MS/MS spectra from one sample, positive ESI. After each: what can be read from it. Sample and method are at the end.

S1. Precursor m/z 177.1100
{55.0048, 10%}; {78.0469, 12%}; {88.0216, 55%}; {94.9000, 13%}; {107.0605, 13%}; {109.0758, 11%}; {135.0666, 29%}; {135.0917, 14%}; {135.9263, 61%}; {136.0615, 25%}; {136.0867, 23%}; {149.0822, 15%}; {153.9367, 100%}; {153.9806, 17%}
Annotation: Fragments with one fitting formula: 109.0758 C6H9N2+. RT 9.2 min.

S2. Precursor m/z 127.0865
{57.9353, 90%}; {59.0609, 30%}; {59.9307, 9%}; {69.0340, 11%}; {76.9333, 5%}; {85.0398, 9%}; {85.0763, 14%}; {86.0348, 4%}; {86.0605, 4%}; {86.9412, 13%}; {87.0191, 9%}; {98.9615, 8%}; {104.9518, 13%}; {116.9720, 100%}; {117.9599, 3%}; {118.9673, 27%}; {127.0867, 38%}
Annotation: Ion C6H11N2O+, likely [M+H]+ of C6H10N2O; structure open. Much of the strong signal is not assigned to this ion. RT 9.2 min.

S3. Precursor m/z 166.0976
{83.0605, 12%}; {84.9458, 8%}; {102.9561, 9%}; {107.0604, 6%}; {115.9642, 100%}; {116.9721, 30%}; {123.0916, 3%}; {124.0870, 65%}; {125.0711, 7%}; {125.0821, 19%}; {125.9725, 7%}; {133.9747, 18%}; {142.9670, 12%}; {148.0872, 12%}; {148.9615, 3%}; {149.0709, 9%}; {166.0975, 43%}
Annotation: Tentative composition C8H12N3O+. A better scan would help confirm this. RT 9.3 min.

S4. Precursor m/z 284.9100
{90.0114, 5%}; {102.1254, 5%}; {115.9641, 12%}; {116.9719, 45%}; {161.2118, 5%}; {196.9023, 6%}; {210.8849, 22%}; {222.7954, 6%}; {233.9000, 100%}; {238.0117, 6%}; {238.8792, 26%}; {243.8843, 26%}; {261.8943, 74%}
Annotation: Reads as inorganic or metal-containing ion. RT 9.3 min.

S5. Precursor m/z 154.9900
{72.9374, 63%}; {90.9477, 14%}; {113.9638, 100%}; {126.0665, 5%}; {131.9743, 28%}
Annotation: Reads as inorganic or metal-containing ion. RT 9.3 min.

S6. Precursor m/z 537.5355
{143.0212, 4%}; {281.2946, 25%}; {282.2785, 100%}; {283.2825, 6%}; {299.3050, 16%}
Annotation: [M+H]+ of C34H68N2O2; a weak lead is N-[2-(hexadecanoylamino)ethyl]hexadecanamide, CCCCCCCCCCCCCCCC(=O)NCCNC(=O)CCCCCCCCCCCCCCC or something close to it. RT 9.3 min.
Peak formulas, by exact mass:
  281.2946 = C18H37N2+
  282.2785 = C18H36NO+
  299.3050 = C18H39N2O+
Chance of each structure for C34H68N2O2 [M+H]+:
  N-[2-(hexadecanoylamino)ethyl]hexadecanamide, CCCCCCCCCCCCCCCC(=O)NCCNC(=O)CCCCCCCCCCCCCCC (0.68)
  not listed (0.32)

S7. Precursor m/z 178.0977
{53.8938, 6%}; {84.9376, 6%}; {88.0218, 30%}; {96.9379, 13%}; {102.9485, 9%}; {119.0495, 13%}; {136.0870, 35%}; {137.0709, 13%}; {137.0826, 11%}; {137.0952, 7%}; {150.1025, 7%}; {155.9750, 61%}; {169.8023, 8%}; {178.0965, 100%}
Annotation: Tentative composition C9H12N3O+. A better scan would help confirm this. RT 9.3 min.

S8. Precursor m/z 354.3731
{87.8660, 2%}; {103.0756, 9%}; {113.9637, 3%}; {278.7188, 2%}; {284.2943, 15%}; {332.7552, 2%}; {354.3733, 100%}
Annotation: The ion is C23H48NO+. A better scan would help confirm this. RT 9.3 min.

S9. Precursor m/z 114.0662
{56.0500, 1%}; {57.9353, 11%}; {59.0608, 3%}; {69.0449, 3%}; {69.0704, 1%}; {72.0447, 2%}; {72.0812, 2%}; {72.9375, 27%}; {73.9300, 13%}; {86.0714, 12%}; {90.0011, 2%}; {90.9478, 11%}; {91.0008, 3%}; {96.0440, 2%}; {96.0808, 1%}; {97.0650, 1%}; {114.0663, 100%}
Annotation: The ion is C4H8N3O+. RT 9.4 min.

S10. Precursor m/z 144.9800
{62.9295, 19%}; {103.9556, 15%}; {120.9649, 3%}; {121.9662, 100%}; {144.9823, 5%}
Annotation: Reads as inorganic or metal-containing ion. RT 9.4 min.

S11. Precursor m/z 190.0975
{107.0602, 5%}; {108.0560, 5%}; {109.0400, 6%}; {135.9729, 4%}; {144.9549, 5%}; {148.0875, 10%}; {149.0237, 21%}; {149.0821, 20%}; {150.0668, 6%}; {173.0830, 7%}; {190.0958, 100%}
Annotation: Mass differences fit C2H2O to 148.0875. Fragments with one fitting formula: 149.0821 C7H9N4+, 109.0400 C5H5N2O+, 107.0602 C6H7N2+. RT 9.4 min.

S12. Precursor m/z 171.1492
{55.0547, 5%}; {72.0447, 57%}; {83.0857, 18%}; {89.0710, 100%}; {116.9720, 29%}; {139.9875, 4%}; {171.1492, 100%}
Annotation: [M+H]+ of C9H18N2O; best candidate, uncertain: 3-Cyclohexyl-1,1-dimethylurea, CN(C)C(=O)NC1CCCCC1. RT 9.4 min.
Peak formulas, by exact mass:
  55.0547 = C4H7+ loss of C5H12N2O
  72.0447 = C3H6NO+ loss of C6H13N
  83.0857 = C6H11+ loss of C3H8N2O
  89.0710 = C3H9N2O+ loss of C6H10
  171.1492 = precursor
Chance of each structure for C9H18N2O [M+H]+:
  3-Cyclohexyl-1,1-dimethylurea, CN(C)C(=O)NC1CCCCC1 (0.58)
  not listed (0.42)

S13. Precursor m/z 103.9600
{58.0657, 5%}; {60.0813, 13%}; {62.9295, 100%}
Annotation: Reads as inorganic or metal-containing ion. A better scan would help confirm this. RT 9.4 min.

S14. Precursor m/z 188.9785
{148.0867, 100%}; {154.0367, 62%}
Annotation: Reads as inorganic or metal-containing ion. A better scan would help confirm this. RT 9.5 min.

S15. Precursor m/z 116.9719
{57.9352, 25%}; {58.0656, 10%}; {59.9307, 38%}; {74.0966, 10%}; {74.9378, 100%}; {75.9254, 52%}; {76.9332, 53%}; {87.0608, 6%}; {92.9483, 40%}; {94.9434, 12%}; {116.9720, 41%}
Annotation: Reads as inorganic or metal-containing ion. RT 9.5 min.

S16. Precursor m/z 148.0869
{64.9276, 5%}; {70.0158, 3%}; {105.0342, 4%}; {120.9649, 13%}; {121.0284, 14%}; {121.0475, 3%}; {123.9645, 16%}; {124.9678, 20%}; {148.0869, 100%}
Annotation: Tentative composition C8H10N3+. A better scan would help confirm this. RT 9.5 min.

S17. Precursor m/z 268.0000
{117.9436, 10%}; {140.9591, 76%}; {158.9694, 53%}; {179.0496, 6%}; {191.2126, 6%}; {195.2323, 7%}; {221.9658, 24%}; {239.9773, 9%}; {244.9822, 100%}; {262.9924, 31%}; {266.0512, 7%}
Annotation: Reads as inorganic or metal-containing ion. RT 9.5 min.

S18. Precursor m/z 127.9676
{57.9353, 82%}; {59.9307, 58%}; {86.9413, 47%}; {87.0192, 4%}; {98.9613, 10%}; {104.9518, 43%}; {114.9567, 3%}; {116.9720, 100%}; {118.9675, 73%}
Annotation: Reads as inorganic or metal-containing ion. RT 9.6 min.

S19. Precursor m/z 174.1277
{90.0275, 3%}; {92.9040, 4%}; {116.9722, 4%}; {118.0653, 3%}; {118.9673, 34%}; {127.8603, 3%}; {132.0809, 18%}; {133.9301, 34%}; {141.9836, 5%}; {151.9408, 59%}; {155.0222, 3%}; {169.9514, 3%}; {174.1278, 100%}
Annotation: The ion is C12H16N+. A better scan would help confirm this. RT 9.6 min.

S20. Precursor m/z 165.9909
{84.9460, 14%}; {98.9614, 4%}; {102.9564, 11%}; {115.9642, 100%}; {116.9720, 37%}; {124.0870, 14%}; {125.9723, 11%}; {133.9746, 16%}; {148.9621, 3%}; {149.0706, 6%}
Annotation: Reads as inorganic or metal-containing ion. RT 9.6 min.

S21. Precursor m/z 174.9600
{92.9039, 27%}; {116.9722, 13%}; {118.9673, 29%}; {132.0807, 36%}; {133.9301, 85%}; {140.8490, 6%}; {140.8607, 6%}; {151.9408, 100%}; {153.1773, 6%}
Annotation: Reads as inorganic or metal-containing ion. RT 9.6 min.

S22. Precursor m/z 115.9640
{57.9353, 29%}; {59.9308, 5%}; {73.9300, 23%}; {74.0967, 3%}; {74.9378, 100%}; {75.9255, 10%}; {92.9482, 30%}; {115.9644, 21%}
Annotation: Reads as inorganic or metal-containing ion. RT 9.6 min.

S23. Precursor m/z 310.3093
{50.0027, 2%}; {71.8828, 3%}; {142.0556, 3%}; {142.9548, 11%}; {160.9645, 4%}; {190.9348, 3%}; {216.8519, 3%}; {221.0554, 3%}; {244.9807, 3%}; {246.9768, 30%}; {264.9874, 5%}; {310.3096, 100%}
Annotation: The ion is C20H40NO+. Possibly formed in the source. RT 9.6 min.

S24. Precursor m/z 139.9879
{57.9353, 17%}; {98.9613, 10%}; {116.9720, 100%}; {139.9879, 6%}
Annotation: Reads as inorganic or metal-containing ion. RT 9.7 min.

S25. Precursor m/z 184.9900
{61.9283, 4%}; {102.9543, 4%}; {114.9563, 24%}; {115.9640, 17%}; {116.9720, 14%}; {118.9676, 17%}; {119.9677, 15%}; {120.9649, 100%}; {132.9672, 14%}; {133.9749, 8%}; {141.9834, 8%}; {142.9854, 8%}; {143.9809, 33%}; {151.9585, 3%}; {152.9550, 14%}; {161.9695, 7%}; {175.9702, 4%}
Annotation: Reads as inorganic or metal-containing ion. RT 9.7 min.

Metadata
Source: Mus musculus
Mass spectrometer: Q Exactive
Preparation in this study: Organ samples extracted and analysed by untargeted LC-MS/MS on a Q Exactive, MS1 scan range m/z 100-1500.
Sex: female
Dataset: ABX 3D Mouse Plates 22-28
Keywords: 3DMouse
Repository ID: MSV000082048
